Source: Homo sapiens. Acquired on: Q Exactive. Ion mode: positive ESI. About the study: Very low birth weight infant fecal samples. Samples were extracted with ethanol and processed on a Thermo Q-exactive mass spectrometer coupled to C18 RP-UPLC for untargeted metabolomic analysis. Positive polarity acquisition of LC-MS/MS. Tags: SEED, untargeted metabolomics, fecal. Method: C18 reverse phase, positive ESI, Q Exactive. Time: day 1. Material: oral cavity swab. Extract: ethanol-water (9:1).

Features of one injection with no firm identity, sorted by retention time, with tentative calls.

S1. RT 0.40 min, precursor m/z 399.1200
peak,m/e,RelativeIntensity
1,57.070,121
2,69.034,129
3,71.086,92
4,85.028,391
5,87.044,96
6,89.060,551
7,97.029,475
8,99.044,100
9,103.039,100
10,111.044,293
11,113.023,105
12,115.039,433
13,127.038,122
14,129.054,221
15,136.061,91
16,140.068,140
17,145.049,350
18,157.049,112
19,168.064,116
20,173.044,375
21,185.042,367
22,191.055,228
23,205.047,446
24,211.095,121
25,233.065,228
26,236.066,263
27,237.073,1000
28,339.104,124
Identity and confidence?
Small ions: 115.039 C5H7O3+, 113.023 C5H5O3+, 103.039 C4H7O3+, 97.029 C5H5O2+, 89.060 C4H9O2+, 87.044 C4H7O2+, 85.028 C4H5O2+, 71.086 C5H11+, 69.034 C4H5O+, 57.070 C4H9+. No confident formula. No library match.

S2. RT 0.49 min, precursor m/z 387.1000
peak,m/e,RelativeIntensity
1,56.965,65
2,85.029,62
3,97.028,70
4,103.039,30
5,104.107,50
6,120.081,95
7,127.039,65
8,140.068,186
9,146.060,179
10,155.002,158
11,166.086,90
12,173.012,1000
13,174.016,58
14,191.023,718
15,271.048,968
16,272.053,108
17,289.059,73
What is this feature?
Small ions: 120.081 C8H10N+, 104.107 C5H14NO+, 85.029 C4H5O2+. No confident formula. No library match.

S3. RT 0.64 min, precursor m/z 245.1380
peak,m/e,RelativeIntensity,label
1,81.070,573,C6H9+
2,83.049,369,C5H7O+
3,84.044,299,
4,95.049,597,C6H7O+
5,99.044,650,C5H7O2+
6,101.060,394,C5H9O2+
7,104.107,1000,
8,105.038,425,
9,109.065,311,C7H9O+
10,111.044,488,C6H7O2+
11,113.060,408,C6H9O2+
12,121.065,288,C8H9O+
13,125.023,304,C6H5O3+
14,125.060,277,C7H9O2+
15,127.075,297,C7H11O2+
16,139.039,721,
17,139.075,358,C8H11O2+
18,141.055,360,C7H9O3+
19,151.075,328,C9H11O2+ (loss of C3H10O3)
20,163.076,277,C10H11O2+ (loss of C2H10O3)
21,167.034,302,
22,167.071,364,C9H11O3+ (loss of C3H10O2)
23,167.107,312,C10H15O2+ (loss of C2H6O3)
24,181.086,330,C10H13O3+ (loss of C2H8O2)
25,185.045,283,
26,185.081,368,C9H13O4+ (loss of C3H8O)
27,209.117,385,C12H17O3+ (loss of 2 H2O)
28,213.040,427,
Identity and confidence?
Ion formula probably C12H21O5+. Another ion of the same compound would help confirm this. Estimated probability 0.73.

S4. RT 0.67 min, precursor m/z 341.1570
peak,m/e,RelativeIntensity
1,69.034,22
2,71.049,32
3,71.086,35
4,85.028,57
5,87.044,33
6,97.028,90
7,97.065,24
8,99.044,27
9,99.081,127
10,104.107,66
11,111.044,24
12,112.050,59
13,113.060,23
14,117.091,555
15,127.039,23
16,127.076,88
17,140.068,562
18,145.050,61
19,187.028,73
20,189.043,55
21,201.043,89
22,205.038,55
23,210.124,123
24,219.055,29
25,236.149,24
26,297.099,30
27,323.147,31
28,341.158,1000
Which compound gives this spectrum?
Small ions: 127.076 C7H11O2+, 112.050 C4H6N3O+, 104.107 C5H14NO+, 87.044 C4H7O2+, 85.028 C4H5O2+, 71.086 C5H11+, 71.049 C4H7O+. Tentative formulas, best first: C13H21N6O5+ (85% of fragment height). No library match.

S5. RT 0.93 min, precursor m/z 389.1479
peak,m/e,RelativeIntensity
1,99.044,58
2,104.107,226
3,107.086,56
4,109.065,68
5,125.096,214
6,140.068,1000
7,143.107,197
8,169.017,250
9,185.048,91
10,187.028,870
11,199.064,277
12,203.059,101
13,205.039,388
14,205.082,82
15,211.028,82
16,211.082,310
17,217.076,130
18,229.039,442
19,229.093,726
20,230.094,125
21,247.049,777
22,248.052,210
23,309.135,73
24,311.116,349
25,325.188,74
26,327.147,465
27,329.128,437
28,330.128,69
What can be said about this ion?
Neutral losses: C2H4O2 to 329.128. Small ions: 109.065 C7H9O+, 107.086 C8H11+, 104.107 C5H14NO+. No confident formula. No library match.

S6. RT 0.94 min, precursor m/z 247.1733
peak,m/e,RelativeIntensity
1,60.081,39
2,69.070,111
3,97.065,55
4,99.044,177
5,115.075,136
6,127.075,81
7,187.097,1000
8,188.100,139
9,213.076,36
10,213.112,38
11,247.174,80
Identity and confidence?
Ion formula probably C12H24NO4+. The selected precursor is its M+1 isotope peak. Estimated probability 0.88.

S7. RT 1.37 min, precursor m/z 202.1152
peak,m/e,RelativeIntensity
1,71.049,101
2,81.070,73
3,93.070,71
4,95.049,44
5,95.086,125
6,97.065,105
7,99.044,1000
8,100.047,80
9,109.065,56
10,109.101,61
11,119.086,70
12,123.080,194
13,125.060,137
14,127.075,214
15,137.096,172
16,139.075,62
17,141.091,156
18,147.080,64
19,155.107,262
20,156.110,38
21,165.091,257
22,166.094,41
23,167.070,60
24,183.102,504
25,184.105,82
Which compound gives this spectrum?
Likely formula C10H16O4 ([M+H]+, ion C10H17O4+). The selected precursor is its M+1 isotope peak. Estimated probability 0.85.

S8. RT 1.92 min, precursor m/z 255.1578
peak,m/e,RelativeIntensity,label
1,71.049,166,C4H7O+
2,93.070,140,C7H9+
3,95.049,189,C6H7O+
4,97.065,152,C6H9O+
5,99.044,1000,C5H7O2+
6,99.080,141,C6H11O+
7,107.085,157,C8H11+
8,109.065,318,C7H9O+
9,111.080,452,C7H11O+
10,123.080,190,
11,125.060,352,C7H9O2+
12,127.075,143,C7H11O2+
13,135.080,163,
14,141.091,142,C8H13O2+
15,149.096,215,
16,153.091,140,C9H13O2+
17,169.086,294,C9H13O3+ (loss of C5H10O)
18,177.091,180,C11H13O2+ (loss of C3H10O2)
19,179.070,177,
20,191.107,167,C12H15O2+ (loss of C2H8O2)
21,193.086,174,C11H13O3+ (loss of C3H10O)
22,195.101,324,C11H15O3+ (loss of C3H8O)
23,209.117,184,C12H17O3+ (loss of C2H6O)
24,219.102,150,
25,221.081,375,
26,237.112,187,
27,237.149,414,C14H21O3+ (loss of H2O)
28,239.091,263,
Which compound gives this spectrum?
Likely formula C14H22O4 ([M+H]+, ion C14H23O4+). Estimated probability 0.73.

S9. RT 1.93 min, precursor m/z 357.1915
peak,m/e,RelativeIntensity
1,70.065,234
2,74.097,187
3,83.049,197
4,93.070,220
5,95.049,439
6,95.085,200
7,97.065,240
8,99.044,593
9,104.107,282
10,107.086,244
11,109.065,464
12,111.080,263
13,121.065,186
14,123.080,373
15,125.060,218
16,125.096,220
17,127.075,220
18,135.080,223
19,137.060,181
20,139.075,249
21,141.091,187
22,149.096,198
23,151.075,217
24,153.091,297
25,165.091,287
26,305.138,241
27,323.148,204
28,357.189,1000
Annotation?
Small ions: 107.086 C8H11+, 104.107 C5H14NO+, 95.085 C7H11+, 93.070 C7H9+, 83.049 C5H7O+, 74.097 C4H12N+, 70.065 C4H8N+. Tentative formulas, best first: C19H25N4O3+ (96% of fragment height). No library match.

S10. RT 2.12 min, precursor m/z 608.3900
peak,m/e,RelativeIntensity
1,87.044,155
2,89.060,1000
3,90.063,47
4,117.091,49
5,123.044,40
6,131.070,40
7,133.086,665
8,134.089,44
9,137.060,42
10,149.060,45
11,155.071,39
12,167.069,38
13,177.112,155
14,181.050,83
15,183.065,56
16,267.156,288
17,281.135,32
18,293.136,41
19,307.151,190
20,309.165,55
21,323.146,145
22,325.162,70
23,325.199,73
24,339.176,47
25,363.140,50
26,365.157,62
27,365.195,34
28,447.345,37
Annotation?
Small ions: 89.060 C4H9O2+, 87.044 C4H7O2+. Tentative formulas, best first: C32H54N3O8+ (91% of fragment height). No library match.

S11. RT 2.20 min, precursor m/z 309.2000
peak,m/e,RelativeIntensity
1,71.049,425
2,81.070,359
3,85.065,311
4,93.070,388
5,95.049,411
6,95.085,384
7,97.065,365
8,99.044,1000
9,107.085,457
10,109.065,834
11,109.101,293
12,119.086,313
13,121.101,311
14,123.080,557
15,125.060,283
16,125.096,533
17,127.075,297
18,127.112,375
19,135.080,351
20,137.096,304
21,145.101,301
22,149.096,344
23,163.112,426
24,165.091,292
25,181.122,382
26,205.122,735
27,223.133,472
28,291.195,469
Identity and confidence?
Small ions: 145.101 C11H13+, 119.086 C9H11+, 109.101 C8H13+, 107.085 C8H11+, 95.085 C7H11+, 93.070 C7H9+, 81.070 C6H9+, 71.049 C4H7O+. No confident formula. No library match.

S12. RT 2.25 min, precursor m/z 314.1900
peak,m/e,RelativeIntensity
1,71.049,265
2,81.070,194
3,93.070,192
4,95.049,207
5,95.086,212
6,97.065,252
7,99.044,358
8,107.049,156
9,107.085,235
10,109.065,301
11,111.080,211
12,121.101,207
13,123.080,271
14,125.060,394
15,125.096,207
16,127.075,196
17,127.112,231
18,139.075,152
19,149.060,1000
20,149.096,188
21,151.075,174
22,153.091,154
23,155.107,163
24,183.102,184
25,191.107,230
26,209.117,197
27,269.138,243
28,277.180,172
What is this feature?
Small ions: 107.085 C8H11+, 95.086 C7H11+, 93.070 C7H9+, 81.070 C6H9+, 71.049 C4H7O+. Tentative formulas, best first: C15H28N3O2S+ (91% of fragment height). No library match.

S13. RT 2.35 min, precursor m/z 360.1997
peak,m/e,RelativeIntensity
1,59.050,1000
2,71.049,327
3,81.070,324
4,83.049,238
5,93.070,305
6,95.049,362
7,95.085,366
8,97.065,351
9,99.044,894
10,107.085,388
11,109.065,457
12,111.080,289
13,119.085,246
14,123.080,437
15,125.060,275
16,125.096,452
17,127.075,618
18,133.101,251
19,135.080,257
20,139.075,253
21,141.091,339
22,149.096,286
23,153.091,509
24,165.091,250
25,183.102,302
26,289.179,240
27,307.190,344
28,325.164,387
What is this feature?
Neutral losses: H2O + NH3 to 325.164. Small ions: 119.085 C9H11+, 107.085 C8H11+, 95.085 C7H11+, 93.070 C7H9+, 81.070 C6H9+, 71.049 C4H7O+, 59.050 C3H7O+. Tentative formulas, best first: C17H30NO7+ (95% of fragment height). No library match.

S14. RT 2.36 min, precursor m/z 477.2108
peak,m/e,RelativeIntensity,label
1,59.050,354,C3H7O+
2,71.049,250,C4H7O+
3,81.070,280,C6H9+
4,85.029,240,C4H5O2+
5,85.065,263,C5H9O+
6,93.070,310,C7H9+
7,95.049,484,C6H7O+
8,95.085,285,C7H11+
9,97.065,299,C6H9O+
10,99.044,621,C5H7O2+
11,99.080,361,C6H11O+
12,107.086,406,C8H11+
13,109.065,467,C7H9O+
14,111.080,261,C7H11O+
15,123.080,452,
16,125.096,566,
17,127.075,240,C7H11O2+
18,135.080,275,
19,141.091,250,C8H13O2+
20,143.107,267,C8H15O2+
21,149.096,310,
22,153.091,293,C9H13O2+
23,165.091,325,C10H13O2+
24,167.107,259,C10H15O2+
25,223.076,330,C15H11O2+
26,237.091,380,C16H13O2+
27,279.137,1000,C19H19O2+
28,297.148,817,C19H21O3+
Best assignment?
Ion formula probably C25H33O9+. Estimated probability 0.58.

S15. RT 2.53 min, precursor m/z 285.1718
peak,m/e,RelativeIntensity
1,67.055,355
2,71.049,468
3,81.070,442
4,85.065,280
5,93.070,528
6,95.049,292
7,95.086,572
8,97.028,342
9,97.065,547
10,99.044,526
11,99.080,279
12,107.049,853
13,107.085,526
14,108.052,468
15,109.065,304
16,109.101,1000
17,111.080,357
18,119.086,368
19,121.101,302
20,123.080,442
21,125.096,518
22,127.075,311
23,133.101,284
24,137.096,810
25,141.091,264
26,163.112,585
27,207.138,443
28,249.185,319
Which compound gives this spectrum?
Small ions: 119.086 C9H11+, 109.101 C8H13+, 107.085 C8H11+, 95.086 C7H11+, 93.070 C7H9+, 81.070 C6H9+, 71.049 C4H7O+, 67.055 C5H7+. Tentative formulas, best first: C14H26N2O2P+ (91% of fragment height). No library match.
